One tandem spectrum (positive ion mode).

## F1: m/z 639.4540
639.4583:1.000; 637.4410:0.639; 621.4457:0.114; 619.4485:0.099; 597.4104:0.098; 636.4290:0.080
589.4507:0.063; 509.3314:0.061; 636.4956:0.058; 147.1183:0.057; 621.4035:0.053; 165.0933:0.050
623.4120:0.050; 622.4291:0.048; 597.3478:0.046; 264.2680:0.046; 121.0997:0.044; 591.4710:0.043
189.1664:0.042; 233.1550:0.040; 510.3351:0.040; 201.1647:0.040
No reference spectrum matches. No formula scored well. Losses from the precursor: H2O to 621.4457, HF to 619.4485, C3H6 to 597.4104. tR 462 s.

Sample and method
Source given for the study: animalia
Acquired on: maXis
Preparation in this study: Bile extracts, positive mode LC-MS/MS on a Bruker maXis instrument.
Material: bile
Method: positive mode LC-MS/MS, maXis
Dataset: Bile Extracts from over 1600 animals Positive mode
Keywords: Bile Acids, Animals, Bile Salts
MassIVE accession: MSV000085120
